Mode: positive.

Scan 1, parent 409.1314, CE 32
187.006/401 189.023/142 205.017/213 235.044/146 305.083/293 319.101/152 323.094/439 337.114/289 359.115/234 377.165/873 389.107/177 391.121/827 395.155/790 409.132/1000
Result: Losses from the precursor: H2O to 391.121. No confident formula. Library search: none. Observed at 10.4 min.

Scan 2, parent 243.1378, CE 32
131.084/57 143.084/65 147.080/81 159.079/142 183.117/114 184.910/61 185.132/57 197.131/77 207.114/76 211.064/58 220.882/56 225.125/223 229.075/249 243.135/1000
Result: Losses from the precursor: C2H4O2 to 183.117. No confident formula. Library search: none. Observed at 10.4 min.

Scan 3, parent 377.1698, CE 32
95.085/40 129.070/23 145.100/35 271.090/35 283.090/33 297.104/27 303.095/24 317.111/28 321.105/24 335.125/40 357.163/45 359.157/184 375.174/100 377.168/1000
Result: Losses from the precursor: HF to 357.163. Low-mass fragments fit 129.070 C10H9+, 95.085 C7H11+. No confident formula. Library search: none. Observed at 10.4 min.

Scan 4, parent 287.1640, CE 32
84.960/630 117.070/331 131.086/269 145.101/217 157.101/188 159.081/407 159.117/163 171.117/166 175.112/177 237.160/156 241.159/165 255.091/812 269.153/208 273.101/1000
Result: Tentative composition C18H23O3+. The spectrum may be mixed. Observed at 10.5 min.
Peaks: 269.153: C18H21O2+ (H2O lost); 241.159: C17H21O+ (CH2O2 lost); 175.112: C12H15O+; 171.117: C13H15+; 159.117: C12H15+; 159.081: C11H11O+; 157.101: C12H13+; 145.101: C11H13+; 131.086: C10H11+; 117.070: C9H9+

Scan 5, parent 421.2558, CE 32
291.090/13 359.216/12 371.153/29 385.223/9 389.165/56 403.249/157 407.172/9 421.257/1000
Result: Tentative composition C22H38NaO6+. A better scan would help confirm this. Observed at 10.5 min.

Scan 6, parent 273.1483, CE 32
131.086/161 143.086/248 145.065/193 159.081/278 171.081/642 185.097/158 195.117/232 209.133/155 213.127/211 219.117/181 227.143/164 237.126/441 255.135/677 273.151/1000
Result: Losses from the precursor: CH2O2 to 227.143, 3 H2O to 219.117, C2H4O2 to 213.127, CH2O2 + H2O to 209.133. Low-mass fragments fit 143.086 C11H11+, 131.086 C10H11+. No confident formula. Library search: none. Observed at 10.4 min.

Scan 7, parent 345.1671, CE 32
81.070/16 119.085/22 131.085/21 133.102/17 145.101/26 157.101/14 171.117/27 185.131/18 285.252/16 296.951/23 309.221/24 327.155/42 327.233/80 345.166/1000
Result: Low-mass fragments fit 171.117 C13H15+, 157.101 C12H13+, 145.101 C11H13+, 119.085 C9H11+, 81.070 C6H9+. No confident formula. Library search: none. Observed at 10.5 min.

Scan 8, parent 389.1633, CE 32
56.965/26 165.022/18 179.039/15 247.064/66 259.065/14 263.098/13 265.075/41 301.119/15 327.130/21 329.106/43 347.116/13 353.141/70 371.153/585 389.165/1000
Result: Likely metal adduct ion. Observed at 10.4 min.

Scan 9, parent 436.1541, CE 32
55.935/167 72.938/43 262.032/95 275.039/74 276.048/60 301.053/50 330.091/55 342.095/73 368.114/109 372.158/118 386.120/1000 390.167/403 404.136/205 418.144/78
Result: Tentative formulas, best first: C23H25F3NO2S+ 0.39. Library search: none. Observed at 10.4 min.

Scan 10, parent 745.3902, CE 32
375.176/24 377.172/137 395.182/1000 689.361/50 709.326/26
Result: No confident formula. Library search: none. Observed at 10.4 min.

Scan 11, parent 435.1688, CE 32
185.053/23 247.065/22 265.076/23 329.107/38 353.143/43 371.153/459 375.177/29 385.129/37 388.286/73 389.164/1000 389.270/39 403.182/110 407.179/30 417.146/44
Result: Losses from the precursor: CH2O2 to 389.164, CH2O2 + H2O to 371.153. No confident formula. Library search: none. Observed at 10.4 min.

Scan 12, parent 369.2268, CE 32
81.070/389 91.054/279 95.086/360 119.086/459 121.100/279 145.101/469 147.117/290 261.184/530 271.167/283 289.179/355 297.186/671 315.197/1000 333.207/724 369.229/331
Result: Likely formula C20H32O6 ([M+H]+, ion C20H33O6+). Observed at 10.5 min.
Peaks: 369.229: C20H33O6+ precursor; 333.207: C20H29O4+ (2 H2O lost); 297.186: C20H25O2+ (H8O4 lost); 289.179: C18H25O3+ (C2H8O3 lost); 261.184: C17H25O2+; 147.117: C11H15+; 145.101: C11H13+; 121.100: C9H13+; 119.086: C9H11+; 95.086: C7H11+; 91.054: C7H7+; 81.070: C6H9+

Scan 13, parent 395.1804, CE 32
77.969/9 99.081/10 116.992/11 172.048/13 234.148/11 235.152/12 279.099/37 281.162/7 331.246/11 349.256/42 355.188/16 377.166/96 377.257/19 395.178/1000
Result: Low-mass fragments fit 99.081 C6H11O+. No confident formula. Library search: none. Observed at 10.4 min.

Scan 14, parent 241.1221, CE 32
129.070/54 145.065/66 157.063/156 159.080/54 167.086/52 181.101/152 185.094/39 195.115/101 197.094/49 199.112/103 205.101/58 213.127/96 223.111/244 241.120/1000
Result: Losses from the precursor: H2O to 223.111, CO to 213.127, C2H2O to 199.112, C2H4O2 to 181.101. Low-mass fragments fit 129.070 C10H9+. No confident formula. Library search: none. Observed at 10.4 min.

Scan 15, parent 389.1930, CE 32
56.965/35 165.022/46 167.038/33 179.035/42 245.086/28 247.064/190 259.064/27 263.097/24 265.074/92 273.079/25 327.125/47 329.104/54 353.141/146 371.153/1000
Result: Tentative composition C20H30NaO6+. Another ion of the same compound would help confirm this. The spectrum may be mixed. Observed at 10.4 min.

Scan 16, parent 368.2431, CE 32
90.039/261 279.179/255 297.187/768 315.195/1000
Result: Likely formula C20H30O5 ([M+NH4]+, ion C20H34NO5+). Observed at 10.4 min.

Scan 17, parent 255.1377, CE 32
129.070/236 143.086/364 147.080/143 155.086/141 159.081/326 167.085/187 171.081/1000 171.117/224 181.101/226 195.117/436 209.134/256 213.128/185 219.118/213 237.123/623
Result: Losses from the precursor: 2 H2O to 219.118, C2H2O to 213.128, CH2O2 to 209.134, C2H4O2 to 195.117. Low-mass fragments fit 171.117 C13H15+, 155.086 C12H11+, 143.086 C11H11+, 129.070 C10H9+. No confident formula. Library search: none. Observed at 10.4 min.

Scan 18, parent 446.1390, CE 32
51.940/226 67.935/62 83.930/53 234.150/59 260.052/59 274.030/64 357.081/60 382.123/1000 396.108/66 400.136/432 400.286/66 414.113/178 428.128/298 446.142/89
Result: Losses from the precursor: H2O to 428.128, CH4O to 414.113, CH2O2 + H2O to 382.123. Tentative formulas, best first: C26H21FNO5+ 0.12. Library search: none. Observed at 10.4 min.

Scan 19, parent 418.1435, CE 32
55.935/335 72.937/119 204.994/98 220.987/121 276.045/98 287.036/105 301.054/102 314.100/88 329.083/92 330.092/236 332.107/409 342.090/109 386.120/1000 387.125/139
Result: Likely iron adduct ion: FeC18H33NO4Cl+. Observed at 10.4 min.

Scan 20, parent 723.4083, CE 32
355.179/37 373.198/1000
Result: Tentative composition C40H60NaO10+. Observed at 10.4 min.
Peaks: 373.198: C20H30NaO5+

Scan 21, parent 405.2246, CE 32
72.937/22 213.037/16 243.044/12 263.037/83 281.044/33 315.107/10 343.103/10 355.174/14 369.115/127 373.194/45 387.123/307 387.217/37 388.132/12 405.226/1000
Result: Ion formula C21H34NaO6+; adduct and structure open. A better scan would help confirm this. Observed at 10.4 min.

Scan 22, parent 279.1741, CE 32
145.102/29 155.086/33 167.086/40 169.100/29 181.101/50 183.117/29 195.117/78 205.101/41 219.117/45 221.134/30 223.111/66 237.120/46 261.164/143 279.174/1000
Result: Tentatively the lipid FA 20:8 (C20H24O2, [M+H-H2O]+). Observed at 10.4 min.
Peaks: 279.174: C20H23O+ precursor; 261.164: C20H21+ (H2O lost); 223.111: C16H15O+ (C4H8 lost); 221.134: C17H17+ (C3H6O lost); 219.117: C17H15+ (C3H8O lost); 205.101: C16H13+ (C4H10O lost); 195.117: C15H15+ (C5H8O lost); 183.117: C14H15+ (C6H8O lost); 181.101: C14H13+ (C6H10O lost); 167.086: C13H11+; 155.086: C12H11+; 145.102: C11H13+

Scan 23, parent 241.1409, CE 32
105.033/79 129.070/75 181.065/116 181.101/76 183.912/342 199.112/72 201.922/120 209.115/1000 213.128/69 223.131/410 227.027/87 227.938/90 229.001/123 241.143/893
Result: Losses from the precursor: H2O to 223.131, CH4O to 209.115. No confident formula. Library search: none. Observed at 10.5 min.

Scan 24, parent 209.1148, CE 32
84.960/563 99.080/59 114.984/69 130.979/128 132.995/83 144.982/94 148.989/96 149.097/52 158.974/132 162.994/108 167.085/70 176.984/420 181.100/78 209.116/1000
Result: Ion formula C10H18NaO3+; adduct and structure open. Another ion of the same compound would help confirm this. Much of the strong signal is not assigned to this ion. Observed at 10.5 min.

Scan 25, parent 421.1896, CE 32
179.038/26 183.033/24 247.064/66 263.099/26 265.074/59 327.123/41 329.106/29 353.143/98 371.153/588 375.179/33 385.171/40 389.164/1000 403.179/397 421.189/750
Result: Losses from the precursor: H2O to 403.179, CH4O to 389.164. No confident formula. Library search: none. Observed at 10.4 min.

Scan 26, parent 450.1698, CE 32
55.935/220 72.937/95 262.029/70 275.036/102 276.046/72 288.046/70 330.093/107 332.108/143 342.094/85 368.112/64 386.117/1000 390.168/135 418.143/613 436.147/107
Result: Likely iron adduct ion: FeC17H35N4O4Cl+. Observed at 10.4 min.

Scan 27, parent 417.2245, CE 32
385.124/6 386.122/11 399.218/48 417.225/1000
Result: Tentative composition C22H34NaO6+. A better scan would help confirm this. Observed at 10.4 min.

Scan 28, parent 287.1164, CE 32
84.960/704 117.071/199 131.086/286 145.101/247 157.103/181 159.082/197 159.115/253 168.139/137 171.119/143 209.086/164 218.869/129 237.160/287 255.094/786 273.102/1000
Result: Low-mass fragments fit 145.101 C11H13+, 131.086 C10H11+, 117.071 C9H9+. No confident formula. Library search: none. The spectrum may be mixed. Observed at 10.5 min.

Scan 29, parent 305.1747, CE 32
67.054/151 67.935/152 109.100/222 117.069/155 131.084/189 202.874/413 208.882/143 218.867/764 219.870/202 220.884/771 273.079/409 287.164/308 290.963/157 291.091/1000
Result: Tentative composition C18H25O4+. This spectrum alone may not be enough to confirm it. Much of the strong signal is not assigned to this ion. The spectrum may be mixed. Observed at 10.5 min.

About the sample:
Mass spectrometer: Thermo Q Exactive HF-X Orbitrap
Run type: pooled QC
Sample: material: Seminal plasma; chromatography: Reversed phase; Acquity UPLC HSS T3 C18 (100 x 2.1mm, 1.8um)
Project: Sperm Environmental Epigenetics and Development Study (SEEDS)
